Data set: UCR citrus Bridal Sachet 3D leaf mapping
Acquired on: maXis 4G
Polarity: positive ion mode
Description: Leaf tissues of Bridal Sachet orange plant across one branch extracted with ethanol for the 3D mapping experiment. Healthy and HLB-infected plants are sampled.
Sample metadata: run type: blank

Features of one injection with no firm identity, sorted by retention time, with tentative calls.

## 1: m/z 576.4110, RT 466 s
above 50% of base peak	576.411 [C30H58NO9+ precursor]
10-50%	559.385 [C30H55O9+ (loss of NH3)]
below 10%	277.213 [C18H29O2+ (*CCOCCOc1ccc(C(C)(C)CC(C)(C)C)cc1)] / 560.393 / 89.059 [C4H9O2+ (*CCOCCO)] / 233.192 / 133.084 [C6H13O3+ (*CCOCCOCCO)] / 177.109 / 121.062 / 447.257 [C22H39O9+ (*c1ccc(OCCOCCOCCOCCOCCOCCOCCOCCO)cc1)] / 561.390 / 165.089 / 177.051 / 559.449 / 541.030 / 310.952 / 321.234 / 469.960 / 504.417 / 193.109 / 343.980 / 119.050
What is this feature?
[M+NH4]+ of C30H54O9, probably Anapoe-X-114, CC(C)(C)CC(C)(C)c1ccc(OCCOCCOCCOCCOCCOCCOCCOCCO)cc1. Class: Benzene and substituted derivatives. This scan alone may not settle the call. Estimated probability 0.70.
Ranked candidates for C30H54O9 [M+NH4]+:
- Anapoe-X-114, CC(C)(C)CC(C)(C)c1ccc(OCCOCCOCCOCCOCCOCCOCCOCCO)cc1, p=0.70
- CCCCCCCCc1ccc(OCCOCCOCCOCCOCCOCCOCCOCCO)cc1, p=0.03
- none of these, p=0.27

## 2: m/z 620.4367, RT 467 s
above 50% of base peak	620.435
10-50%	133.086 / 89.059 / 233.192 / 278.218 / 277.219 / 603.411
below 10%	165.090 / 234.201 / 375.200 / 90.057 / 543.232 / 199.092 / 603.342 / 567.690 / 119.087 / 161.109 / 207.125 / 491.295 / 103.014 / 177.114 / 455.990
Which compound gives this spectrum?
Ion formula probably C32H62NO10+.

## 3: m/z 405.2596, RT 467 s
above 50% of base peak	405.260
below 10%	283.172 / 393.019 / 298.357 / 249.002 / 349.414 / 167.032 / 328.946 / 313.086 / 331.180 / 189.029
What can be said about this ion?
Ion formula probably C22H38NaO5+. Another ion of the same compound would help confirm this.

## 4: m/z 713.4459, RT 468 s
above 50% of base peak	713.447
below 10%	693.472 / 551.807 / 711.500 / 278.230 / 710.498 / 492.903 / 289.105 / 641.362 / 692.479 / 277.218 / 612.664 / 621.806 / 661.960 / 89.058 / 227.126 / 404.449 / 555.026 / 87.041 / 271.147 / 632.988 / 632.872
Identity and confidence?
Ion formula probably C36H66NaO12+. Another ion of the same compound would help confirm this.

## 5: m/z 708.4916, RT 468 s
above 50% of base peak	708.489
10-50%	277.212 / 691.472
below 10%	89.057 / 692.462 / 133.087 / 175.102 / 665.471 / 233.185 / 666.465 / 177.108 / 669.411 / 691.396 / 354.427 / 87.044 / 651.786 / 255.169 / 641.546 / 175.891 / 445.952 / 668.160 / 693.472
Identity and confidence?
Ion formula C36H70NO12+; adduct and structure open. This scan alone may not settle the call.

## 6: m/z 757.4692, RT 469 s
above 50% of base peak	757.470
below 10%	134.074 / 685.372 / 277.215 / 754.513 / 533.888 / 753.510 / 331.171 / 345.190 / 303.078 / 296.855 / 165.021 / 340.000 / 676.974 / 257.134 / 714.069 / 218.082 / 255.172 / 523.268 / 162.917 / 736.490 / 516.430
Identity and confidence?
Ion formula probably C38H70NaO13+. Another ion of the same compound would help confirm this.

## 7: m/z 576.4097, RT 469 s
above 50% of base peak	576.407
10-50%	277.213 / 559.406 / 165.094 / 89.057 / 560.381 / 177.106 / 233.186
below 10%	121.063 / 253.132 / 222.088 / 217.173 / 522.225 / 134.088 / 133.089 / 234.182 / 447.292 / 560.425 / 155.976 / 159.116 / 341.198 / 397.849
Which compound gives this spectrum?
Ion formula probably C30H58NO9+.

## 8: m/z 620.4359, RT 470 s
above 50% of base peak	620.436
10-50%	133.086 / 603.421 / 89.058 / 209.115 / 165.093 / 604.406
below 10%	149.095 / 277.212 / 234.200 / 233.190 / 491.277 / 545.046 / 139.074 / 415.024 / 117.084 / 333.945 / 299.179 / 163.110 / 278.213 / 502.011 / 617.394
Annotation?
Ion formula probably C32H62NO10+.

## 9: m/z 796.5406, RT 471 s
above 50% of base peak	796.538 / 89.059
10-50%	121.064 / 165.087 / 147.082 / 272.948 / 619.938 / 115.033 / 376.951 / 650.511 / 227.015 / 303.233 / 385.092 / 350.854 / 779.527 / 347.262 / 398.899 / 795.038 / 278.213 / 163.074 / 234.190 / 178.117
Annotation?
Ion formula probably C40H78NO14+. This scan alone may not settle the call. Some main peaks are unassigned, so the spectrum may be mixed.

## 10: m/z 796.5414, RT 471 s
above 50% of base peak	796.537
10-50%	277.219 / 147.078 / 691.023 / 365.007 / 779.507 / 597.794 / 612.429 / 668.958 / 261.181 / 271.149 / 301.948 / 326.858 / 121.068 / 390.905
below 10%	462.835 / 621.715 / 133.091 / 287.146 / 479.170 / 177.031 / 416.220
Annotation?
Ion formula probably C40H78NO14+. This scan alone may not settle the call.

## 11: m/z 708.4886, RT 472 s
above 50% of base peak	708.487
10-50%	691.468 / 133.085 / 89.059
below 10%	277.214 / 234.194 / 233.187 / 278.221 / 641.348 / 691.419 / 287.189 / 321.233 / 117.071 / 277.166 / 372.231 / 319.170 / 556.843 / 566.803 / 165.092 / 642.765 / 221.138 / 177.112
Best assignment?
Ion formula probably C36H70NO12+. This scan alone may not settle the call.

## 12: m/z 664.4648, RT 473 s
above 50% of base peak	664.463 [C34H66NO11+ precursor]
10-50%	647.432 [C34H63O11+ (loss of NH3)]
below 10%	277.218 / 648.432 [C33H62NO11+ (loss of CH4)] / 133.085 [C6H13O3+] / 147.079 [C10H11O+] / 275.235 [C19H31O+] / 221.142 / 620.455 / 165.092 / 177.109 / 243.119 / 169.111 / 312.176 / 535.301 / 131.062 / 89.056 / 490.822 / 559.696 / 211.134 [C12H19O3+] / 610.337 / 407.267
What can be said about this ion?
Ion formula probably C34H66NO11+. Another ion of the same compound would help confirm this. Estimated probability 0.76.

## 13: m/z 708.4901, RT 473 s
above 50% of base peak	708.492 [C36H70NO12+ precursor]
10-50%	89.059 [C4H9O2+] / 133.084 [C6H13O3+] / 177.116
below 10%	277.219 / 122.066 / 602.159 / 400.913 / 150.056 [C8H8NO2+] / 537.009 / 183.104 / 322.230 / 450.263 / 159.117 [C12H15+] / 246.107 / 641.757 / 82.944 / 691.463 [C36H67O12+ (loss of NH3)] / 145.037 / 584.880 / 313.046 / 175.959
What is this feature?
Ion formula C36H70NO12+; adduct and structure open. This scan alone may not settle the call. Estimated probability 0.92.

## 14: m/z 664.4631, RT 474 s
above 50% of base peak	664.463 [C34H66NO11+ precursor]
10-50%	647.437 [C34H63O11+ (loss of NH3)]
below 10%	277.214 [C18H29O2+] / 177.113 / 165.091 / 233.195 / 133.083 / 662.497 / 131.073 / 479.023 / 89.043 / 121.059 / 600.009 / 210.115 / 603.394 / 648.453 / 649.430 / 287.153 / 365.284 [C26H37O+] / 614.888 / 259.214 / 578.906
Best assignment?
Ion formula probably C34H66NO11+. Another ion of the same compound would help confirm this. Estimated probability 0.76.

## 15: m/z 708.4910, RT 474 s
above 50% of base peak	708.489 [C36H70NO12+ precursor]
10-50%	233.189 / 692.471
below 10%	691.460 [C36H67O12+ (loss of NH3)] / 135.076 / 447.806 / 553.863 / 249.027 / 593.306 / 119.085 [C9H11+] / 121.057 / 163.111 [C11H15O+] / 89.058 / 150.066 / 165.092 / 331.180 / 90.059 / 403.230 [C20H35O8+] / 535.409 / 96.049 / 133.092 / 149.133 [C11H17+]
Best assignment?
Ion formula C36H70NO12+; adduct and structure open. This scan alone may not settle the call. Estimated probability 0.91.

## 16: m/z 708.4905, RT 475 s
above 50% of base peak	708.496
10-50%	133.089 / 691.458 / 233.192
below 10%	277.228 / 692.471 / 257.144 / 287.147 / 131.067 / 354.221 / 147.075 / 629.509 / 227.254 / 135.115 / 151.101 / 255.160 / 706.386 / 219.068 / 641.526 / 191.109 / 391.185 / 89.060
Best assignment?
Losses from the precursor: NH3 to 691.458. Low-mass fragments fit 147.075 C5H11N2O3+, 89.060 C4H9O2+. Often a marker: 89.060 (polyethylene glycol unit); isomers are possible. No formula scored well. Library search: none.

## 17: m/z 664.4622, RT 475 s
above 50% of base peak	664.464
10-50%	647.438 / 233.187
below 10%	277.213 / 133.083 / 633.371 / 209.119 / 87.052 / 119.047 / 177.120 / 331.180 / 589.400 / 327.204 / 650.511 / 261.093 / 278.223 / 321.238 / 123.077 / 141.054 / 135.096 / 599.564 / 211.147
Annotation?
Ion formula probably C34H66NO11+.

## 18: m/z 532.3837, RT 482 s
above 50% of base peak	532.383 [C28H54NO8+ precursor]
10-50%	515.356 [C28H51O8+ (loss of NH3)]
below 10%	516.362 / 403.235 [C20H35O8+] / 133.086 / 177.110 / 496.996 / 89.058 / 277.211 / 233.192 / 149.098 / 517.367 / 321.236 / 209.111 / 147.080 [C10H11O+] / 121.062 / 515.297 / 529.060 / 477.810 / 260.218 / 517.328 / 165.096
What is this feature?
[M+NH4]+ of C28H50O8; best candidate, uncertain: CC(C)(C)CC(C)(C)c1ccc(OCCOCCOCCOCCOCCOCCOCCO)cc1. Class: Benzene and substituted derivatives. This scan alone may not settle the call. Estimated probability 0.61.
Ranked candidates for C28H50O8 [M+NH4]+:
- CC(C)(C)CC(C)(C)c1ccc(OCCOCCOCCOCCOCCOCCOCCO)cc1, p=0.61
- CCCCCCCCc1ccc(OCCOCCOCCOCCOCCOCCOCCO)cc1, p=0.03
- none of these, p=0.36

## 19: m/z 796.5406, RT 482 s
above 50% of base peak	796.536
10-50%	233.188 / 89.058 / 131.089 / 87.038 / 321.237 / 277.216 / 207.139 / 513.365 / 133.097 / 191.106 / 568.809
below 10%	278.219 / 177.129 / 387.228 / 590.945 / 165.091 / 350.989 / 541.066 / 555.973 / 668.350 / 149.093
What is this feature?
Ion formula probably C40H78NO14+. This scan alone may not settle the call.

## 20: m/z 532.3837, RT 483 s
above 50% of base peak	532.384 [C28H54NO8+ precursor]
10-50%	515.358 [C28H51O8+ (loss of NH3)] / 516.358
below 10%	403.233 [C20H35O8+ (*c1ccc(OCCOCCOCCOCCOCCOCCOCCO)cc1)] / 133.084 / 177.112 / 121.065 / 277.221 / 89.058 / 165.092 / 321.240 / 233.189 / 278.219 / 87.042 / 147.080 [C10H11O+] / 515.168 / 518.377 / 299.046 / 136.116 / 517.360 / 518.950 / 221.139
What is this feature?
[M+NH4]+ of C28H50O8, probably CC(C)(C)CC(C)(C)c1ccc(OCCOCCOCCOCCOCCOCCOCCO)cc1. Class: Benzene and substituted derivatives. Estimated probability 0.73.
Ranked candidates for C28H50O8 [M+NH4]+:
- CC(C)(C)CC(C)(C)c1ccc(OCCOCCOCCOCCOCCOCCOCCO)cc1, p=0.73
- CCCCCC(C)(C)c1ccc(OCCOCCOCCOCCOCCOCCOCCO)cc1, p=0.04
- none of these, p=0.23

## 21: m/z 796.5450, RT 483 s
above 50% of base peak	796.537 [C40H78NO14+ precursor]
10-50%	147.080 [C10H11O+] / 233.196 / 89.060 [C4H9O2+] / 219.007 / 277.217 [C18H29O2+] / 133.086 [C6H13O3+] / 779.507 [C40H75O14+ (loss of NH3)] / 234.198 / 364.302 [C19H42NO5+] / 445.116 / 227.129 / 779.557
below 10%	121.063 / 592.635 / 713.856 / 463.245 / 472.866 / 718.946 / 120.086 / 348.936 / 621.272
Identity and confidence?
Ion formula probably C40H78NO14+. This scan alone may not settle the call. Estimated probability 0.77.
Ranked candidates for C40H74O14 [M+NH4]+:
- Triton X-100.13, CC(C)(C)CC(C)(C)c1ccc(OCCOCCOCCOCCOCCOCCOCCOCCOCCOCCOCCOCCOCCO)cc1, p=0.13
- CCCCCCCCc1ccc(OCCOCCOCCOCCOCCOCCOCCOCCOCCOCCOCCOCCOCCO)cc1, p=0.07
- none of these, p=0.80

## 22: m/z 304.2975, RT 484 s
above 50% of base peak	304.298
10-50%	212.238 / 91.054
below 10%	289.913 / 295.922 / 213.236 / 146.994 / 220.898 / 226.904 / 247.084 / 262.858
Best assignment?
Tentatively Benzododecinium, CCCCCCCCCCCC[N+](C)(C)Cc1ccccc1 or a related isomer (C21H38N, [M]+).
